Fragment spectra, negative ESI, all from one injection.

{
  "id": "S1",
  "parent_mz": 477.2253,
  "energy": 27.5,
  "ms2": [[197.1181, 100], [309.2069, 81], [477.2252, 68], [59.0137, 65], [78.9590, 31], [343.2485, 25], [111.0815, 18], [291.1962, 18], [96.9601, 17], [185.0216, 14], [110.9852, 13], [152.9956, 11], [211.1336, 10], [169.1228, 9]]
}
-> Fragments with one fitting formula: 111.0815 C7H11O-, 59.0137 C2H3O2-. Formula: undetermined. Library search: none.

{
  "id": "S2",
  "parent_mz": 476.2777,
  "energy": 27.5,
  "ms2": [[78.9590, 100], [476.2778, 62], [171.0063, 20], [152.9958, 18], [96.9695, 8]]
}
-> [M-H]- of C23H44NO7P; probably GP-NAE 18:2, CCCCCC=CCC=CCCCCCCCC(=O)NCCOP(=O)(O)OCC(O)CO or a near isomer. Likely class: Glycerophospholipids. Estimated probability 0.78.
Chance of each structure for C23H44NO7P [M-H]-: 78% GP-NAE 18:2, CCCCCC=CCC=CCCCCCCCC(=O)NCCOP(=O)(O)OCC(O)CO; 22% none of these
Peaks: 476.2778: C23H43NO7P- precursor; 171.0063: C3H8O6P-; 152.9958: C3H6O5P-; 96.9695: H2O4P-; 78.9590: O3P-

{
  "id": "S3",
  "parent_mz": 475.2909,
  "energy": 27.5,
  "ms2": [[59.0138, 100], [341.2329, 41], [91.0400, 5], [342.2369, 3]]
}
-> Fragments with one fitting formula: 91.0400 C3H7O3-, 59.0138 C2H3O2-. Formula: undetermined. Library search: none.

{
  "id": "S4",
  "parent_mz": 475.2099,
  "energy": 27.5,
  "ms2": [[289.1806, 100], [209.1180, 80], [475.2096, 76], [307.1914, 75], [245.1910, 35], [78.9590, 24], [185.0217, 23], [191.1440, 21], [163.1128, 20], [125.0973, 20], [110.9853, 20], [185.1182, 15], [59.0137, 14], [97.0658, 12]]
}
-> C22H36O9P-; most likely C22H37O9P as [M-H]-. No structure assigned. Estimated probability 0.75.
Peaks: 475.2096: C22H36O9P- precursor; 307.1914: C18H27O4-; 289.1806: C18H25O3-; 245.1910: C17H25O-; 209.1180: C12H17O3-; 191.1440: C13H19O-; 185.1182: C10H17O3-; 185.0217: C4H10O6P-; 163.1128: C11H15O-; 125.0973: C8H13O-; 110.9853: CH4O4P-; 97.0658: C6H9O-; 78.9590: O3P-; 59.0137: C2H3O2-

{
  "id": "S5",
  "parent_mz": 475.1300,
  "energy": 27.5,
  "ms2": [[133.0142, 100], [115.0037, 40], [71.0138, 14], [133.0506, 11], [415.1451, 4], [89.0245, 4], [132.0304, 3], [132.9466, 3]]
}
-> Ion formula probably C16H27O16-. Estimated probability 0.51.
Peaks: 133.0506: C5H9O4-; 133.0142: C4H5O5-; 115.0037: C4H3O4-; 71.0138: C3H3O2-

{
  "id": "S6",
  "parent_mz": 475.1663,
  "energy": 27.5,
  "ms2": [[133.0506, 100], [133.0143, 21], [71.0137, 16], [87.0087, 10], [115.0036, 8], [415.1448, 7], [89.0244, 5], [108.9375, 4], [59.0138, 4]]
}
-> Fragments with one fitting formula: 115.0036 C4H3O4-, 87.0087 C3H3O3-, 71.0137 C3H3O2-. Formula candidates: C22H27N4O6S- (84% of fragment height). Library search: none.

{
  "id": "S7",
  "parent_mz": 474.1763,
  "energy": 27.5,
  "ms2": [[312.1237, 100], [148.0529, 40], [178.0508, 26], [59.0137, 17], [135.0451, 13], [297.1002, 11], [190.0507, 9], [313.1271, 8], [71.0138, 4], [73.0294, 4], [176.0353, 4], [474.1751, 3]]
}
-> C24H28NO9-; most likely C24H29NO9 as [M-H]-. No structure assigned.

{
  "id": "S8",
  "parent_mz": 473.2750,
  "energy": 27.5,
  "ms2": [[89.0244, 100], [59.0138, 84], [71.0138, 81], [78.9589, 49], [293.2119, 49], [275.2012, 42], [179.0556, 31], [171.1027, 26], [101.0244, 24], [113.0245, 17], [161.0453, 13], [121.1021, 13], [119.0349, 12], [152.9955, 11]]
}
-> Ion formula probably C24H41O9-. Estimated probability 0.89.
Peaks: 179.0556: C6H11O6-; 171.1027: C9H15O3-; 161.0453: C6H9O5-; 121.1021: C9H13-; 119.0349: C4H7O4-; 113.0245: C5H5O3-; 101.0244: C4H5O3-; 89.0244: C3H5O3-; 71.0138: C3H3O2-; 59.0138: C2H3O2-

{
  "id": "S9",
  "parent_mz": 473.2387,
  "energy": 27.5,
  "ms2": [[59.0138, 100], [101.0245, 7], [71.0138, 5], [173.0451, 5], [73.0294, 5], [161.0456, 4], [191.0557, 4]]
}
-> Ion formula probably C23H37O10-. Estimated probability 0.51.
Peaks: 173.0451: C7H9O5-; 101.0245: C4H5O3-; 73.0294: C3H5O2-; 71.0138: C3H3O2-; 59.0138: C2H3O2-

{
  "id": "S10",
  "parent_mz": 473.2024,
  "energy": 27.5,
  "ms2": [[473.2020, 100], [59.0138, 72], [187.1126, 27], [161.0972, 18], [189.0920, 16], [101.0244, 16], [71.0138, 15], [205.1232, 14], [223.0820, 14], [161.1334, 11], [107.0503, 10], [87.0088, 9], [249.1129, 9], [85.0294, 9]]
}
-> C22H33O11-; most likely C22H34O11 as [M-H]-. No structure assigned. Estimated probability 0.81.
Peaks: 473.2020: C22H33O11- precursor; 223.0820: C8H15O7-; 205.1232: C13H17O2-; 189.0920: C12H13O2-; 187.1126: C13H15O-; 161.1334: C12H17-; 161.0972: C11H13O-; 107.0503: C7H7O-; 101.0244: C4H5O3-; 87.0088: C3H3O3-; 85.0294: C4H5O2-; 71.0138: C3H3O2-; 59.0138: C2H3O2-

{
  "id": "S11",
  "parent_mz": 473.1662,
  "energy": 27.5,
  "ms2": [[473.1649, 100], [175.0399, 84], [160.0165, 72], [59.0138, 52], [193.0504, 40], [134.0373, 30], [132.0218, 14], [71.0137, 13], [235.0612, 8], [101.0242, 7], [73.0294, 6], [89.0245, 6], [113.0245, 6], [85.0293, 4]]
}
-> [M-H]- of C21H30O12; a weak lead is 6-Feruloylglucose 2,3,4-trihydroxy-3-methylbutylglycoside, COc1cc(C=CC(=O)OCC2OC(OCC(O)C(C)(O)CO)C(O)C(O)C2O)ccc1O or something close to it. Likely class: Fatty Acyls. Estimated probability 0.52.
Chance of each structure for C21H30O12 [M-H]-: 7% 6-Feruloylglucose 2,3,4-trihydroxy-3-methylbutylglycoside, COc1cc(C=CC(=O)OCC2OC(OCC(O)C(C)(O)CO)C(O)C(O)C2O)ccc1O; 3% COc1cc(C=CC(=O)OCC2OC(OCC(C)(O)C(O)CO)C(O)C(O)C2O)ccc1O (in silico); 90% none of these
Peaks: 473.1649: C21H29O12- precursor; 235.0612: C12H11O5-; 193.0504: C10H9O4-; 175.0399: C10H7O3-; 134.0373: C8H6O2-•; 113.0245: C5H5O3-; 101.0242: C4H5O3-; 89.0245: C3H5O3-; 85.0293: C4H5O2-; 73.0294: C3H5O2-; 71.0137: C3H3O2-; 59.0138: C2H3O2-

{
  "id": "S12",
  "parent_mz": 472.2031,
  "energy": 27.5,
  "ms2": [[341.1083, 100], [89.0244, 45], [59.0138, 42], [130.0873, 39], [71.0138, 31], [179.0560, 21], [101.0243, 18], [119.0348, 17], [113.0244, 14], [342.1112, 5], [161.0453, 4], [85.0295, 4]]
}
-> Fragments with one fitting formula: 130.0873 C6H12NO2-, 113.0244 C5H5O3-, 101.0243 C4H5O3-, 89.0244 C3H5O3-, 71.0138 C3H3O2-, 59.0138 C2H3O2-. Commonly read as 89.0244 (lactate), though other structures fit. Formula candidates: C22H36NO6P2- (95% of fragment height). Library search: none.

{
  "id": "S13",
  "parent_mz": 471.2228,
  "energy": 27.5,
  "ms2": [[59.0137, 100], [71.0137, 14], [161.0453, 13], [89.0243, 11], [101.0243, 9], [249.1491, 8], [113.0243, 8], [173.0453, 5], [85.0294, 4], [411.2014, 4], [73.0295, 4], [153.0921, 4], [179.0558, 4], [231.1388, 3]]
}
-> C23H35O10-; most likely C23H36O10 as [M-H]-. No structure assigned. Likely class: Prenol lipids. Estimated probability 0.75.
Peaks: 173.0453: C7H9O5-; 161.0453: C6H9O5-; 113.0243: C5H5O3-; 101.0243: C4H5O3-; 89.0243: C3H5O3-; 85.0294: C4H5O2-; 73.0295: C3H5O2-; 71.0137: C3H3O2-; 59.0137: C2H3O2-

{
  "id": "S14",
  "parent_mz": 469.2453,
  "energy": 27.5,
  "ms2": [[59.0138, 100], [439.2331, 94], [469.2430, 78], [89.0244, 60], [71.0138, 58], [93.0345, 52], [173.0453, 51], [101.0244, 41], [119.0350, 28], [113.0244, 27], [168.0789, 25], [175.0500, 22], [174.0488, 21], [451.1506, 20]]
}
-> Fragments with one fitting formula: 113.0244 C5H5O3-, 101.0244 C4H5O3-, 93.0345 C6H5O-, 89.0244 C3H5O3-, 71.0138 C3H3O2-, 59.0138 C2H3O2-. Commonly read as 113.0244 (hexuronic acid or hexose fragment), 93.0345 (phenolate), 89.0244 (lactate), though other structures fit. Formula: undetermined. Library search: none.

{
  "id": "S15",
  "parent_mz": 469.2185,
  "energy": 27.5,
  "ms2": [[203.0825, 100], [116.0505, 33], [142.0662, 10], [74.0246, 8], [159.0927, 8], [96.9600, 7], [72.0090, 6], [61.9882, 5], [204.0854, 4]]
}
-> Fragments with one fitting formula: 159.0927 C10H11N2-, 142.0662 C10H8N-, 116.0505 C8H6N-, 74.0246 C2H4NO2-, 72.0090 C2H2NO2-. Formula: undetermined. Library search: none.

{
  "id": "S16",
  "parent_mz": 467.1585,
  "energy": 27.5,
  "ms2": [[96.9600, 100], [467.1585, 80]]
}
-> Ion formula probably C19H31O11S-. Estimated probability 0.60.
Peaks: 467.1585: C19H31O11S- precursor; 96.9600: HO4S-

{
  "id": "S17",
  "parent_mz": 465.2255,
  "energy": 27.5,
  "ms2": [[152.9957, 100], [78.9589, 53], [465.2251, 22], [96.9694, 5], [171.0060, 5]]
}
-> Probably LPA 18:2;O2, C21H39O9P, as [M-H]-. Estimated probability 0.88.
Peaks: 465.2251: C21H38O9P- precursor; 171.0060: C3H8O6P-; 152.9957: C3H6O5P-; 96.9694: H2O4P-; 78.9589: O3P-

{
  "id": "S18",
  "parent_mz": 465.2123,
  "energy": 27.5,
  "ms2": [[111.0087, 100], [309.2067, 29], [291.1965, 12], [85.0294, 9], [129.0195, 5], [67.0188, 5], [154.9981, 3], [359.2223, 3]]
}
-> Fragments with one fitting formula: 111.0087 C5H3O3-, 85.0294 C4H5O2-. Formula: undetermined. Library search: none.

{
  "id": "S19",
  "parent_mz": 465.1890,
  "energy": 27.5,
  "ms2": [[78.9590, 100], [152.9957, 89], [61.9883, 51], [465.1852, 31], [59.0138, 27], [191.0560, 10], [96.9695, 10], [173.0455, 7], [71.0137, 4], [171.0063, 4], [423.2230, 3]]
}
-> Ion formula probably C20H34O10P-. Likely class: Glycerophospholipids. Estimated probability 0.79.
Peaks: 465.1852: C20H34O10P- precursor; 191.0560: C7H11O6-; 173.0455: C7H9O5-; 171.0063: C3H8O6P-; 152.9957: C3H6O5P-; 96.9695: H2O4P-; 78.9590: O3P-; 71.0137: C3H3O2-; 59.0138: C2H3O2-

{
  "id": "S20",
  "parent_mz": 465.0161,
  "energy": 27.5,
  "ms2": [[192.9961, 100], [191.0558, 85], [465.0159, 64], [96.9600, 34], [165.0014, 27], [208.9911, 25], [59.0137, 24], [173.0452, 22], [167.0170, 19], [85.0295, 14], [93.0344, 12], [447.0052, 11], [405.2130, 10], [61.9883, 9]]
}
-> Fragments with one fitting formula: 93.0344 C6H5O-, 85.0295 C4H5O2-, 59.0137 C2H3O2-. Formula: undetermined. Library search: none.

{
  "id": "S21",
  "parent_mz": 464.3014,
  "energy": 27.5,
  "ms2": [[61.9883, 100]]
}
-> Ion formula probably C26H42NO6-. Estimated probability 0.85.

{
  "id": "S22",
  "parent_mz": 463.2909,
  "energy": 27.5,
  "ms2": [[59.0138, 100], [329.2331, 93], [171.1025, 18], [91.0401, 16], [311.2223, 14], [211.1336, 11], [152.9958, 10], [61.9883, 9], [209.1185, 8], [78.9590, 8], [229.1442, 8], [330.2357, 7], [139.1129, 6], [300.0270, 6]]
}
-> A weak lead: MG 18:1;O3, C21H40O7, [M+CH3COO]-. Estimated probability 0.53.
Peaks: 329.2331: C18H33O5-; 229.1442: C12H21O4-; 211.1336: C12H19O3-; 209.1185: C12H17O3-; 171.1025: C9H15O3-; 139.1129: C9H15O-; 91.0401: C3H7O3-; 59.0138: C2H3O2-

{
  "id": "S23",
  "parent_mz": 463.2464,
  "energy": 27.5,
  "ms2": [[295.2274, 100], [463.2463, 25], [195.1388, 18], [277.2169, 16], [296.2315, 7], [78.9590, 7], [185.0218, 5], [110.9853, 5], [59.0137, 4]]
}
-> C22H40O8P-; most likely C22H41O8P as [M-H]-. No structure assigned.

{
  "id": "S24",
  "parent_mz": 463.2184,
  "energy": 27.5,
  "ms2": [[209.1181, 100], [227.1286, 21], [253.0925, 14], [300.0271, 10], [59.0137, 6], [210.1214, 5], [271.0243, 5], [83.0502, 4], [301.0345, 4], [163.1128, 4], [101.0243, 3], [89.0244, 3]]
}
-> C21H35O11-; most likely C21H36O11 as [M-H]-. No structure assigned. Estimated probability 0.85.
Peaks: 227.1286: C12H19O4-; 209.1181: C12H17O3-; 83.0502: C5H7O-; 59.0137: C2H3O2-

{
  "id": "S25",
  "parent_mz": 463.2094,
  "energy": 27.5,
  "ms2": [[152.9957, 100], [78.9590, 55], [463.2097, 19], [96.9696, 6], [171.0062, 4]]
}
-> C21H36O9P-; most likely C21H37O9P as [M-H]-. No structure assigned. Likely class: Glycerophospholipids. Estimated probability 0.88.
Peaks: 463.2097: C21H36O9P- precursor; 171.0062: C3H8O6P-; 152.9957: C3H6O5P-; 96.9696: H2O4P-; 78.9590: O3P-

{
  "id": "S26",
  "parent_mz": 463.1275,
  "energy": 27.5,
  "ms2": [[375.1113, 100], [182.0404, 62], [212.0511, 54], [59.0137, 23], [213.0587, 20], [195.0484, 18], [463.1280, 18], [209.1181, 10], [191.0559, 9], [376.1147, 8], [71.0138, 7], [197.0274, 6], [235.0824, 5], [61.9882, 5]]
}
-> Fragments with one fitting formula: 71.0138 C3H3O2-, 59.0137 C2H3O2-. Formula: undetermined. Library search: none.

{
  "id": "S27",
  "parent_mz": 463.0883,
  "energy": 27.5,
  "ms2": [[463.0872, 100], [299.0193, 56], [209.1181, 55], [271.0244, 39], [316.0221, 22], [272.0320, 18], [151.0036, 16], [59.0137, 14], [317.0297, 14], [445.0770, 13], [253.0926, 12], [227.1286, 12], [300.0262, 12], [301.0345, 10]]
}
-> Ion formula C21H19O12-; adduct and structure open.

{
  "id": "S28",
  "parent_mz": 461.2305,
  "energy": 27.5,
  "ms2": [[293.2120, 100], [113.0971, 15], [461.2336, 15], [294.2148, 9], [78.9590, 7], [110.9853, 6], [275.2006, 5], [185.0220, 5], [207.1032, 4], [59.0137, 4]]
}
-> C22H38O8P-; most likely C22H39O8P as [M-H]-. No structure assigned. Estimated probability 0.85.
Chance of each structure for C22H39O8P [M-H]-: 15% CCC=CCC1OC1CC=CCCCCCCCC(=O)OCC(O)COP(=O)(O)OC (in silico); 7% CCCCCC(=O)C=CC=CCCCCCCCC(=O)OCC(O)COP(=O)(O)OC (in silico); 78% none of these
Peaks: 461.2336: C22H38O8P- precursor; 293.2120: C18H29O3-; 207.1032: C12H15O3-; 185.0220: C4H10O6P-; 113.0971: C7H13O-; 110.9853: CH4O4P-; 78.9590: O3P-; 59.0137: C2H3O2-

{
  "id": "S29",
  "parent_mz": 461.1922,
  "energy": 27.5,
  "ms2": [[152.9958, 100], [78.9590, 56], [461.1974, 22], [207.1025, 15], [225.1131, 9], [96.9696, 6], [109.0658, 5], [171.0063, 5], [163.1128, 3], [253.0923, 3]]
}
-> Ion formula probably C21H34O9P-. Estimated probability 0.57.
Peaks: 461.1974: C21H34O9P- precursor; 225.1131: C12H17O4-; 207.1025: C12H15O3-; 171.0063: C3H8O6P-; 152.9958: C3H6O5P-; 109.0658: C7H9O-; 96.9696: H2O4P-; 78.9590: O3P-

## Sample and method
Organism listed for the study: Calystegia hederacea
Instrument: Q Exactive
Data set: Reference metabolome of Calystegia hederacea, several tissues, redundant spectra removed
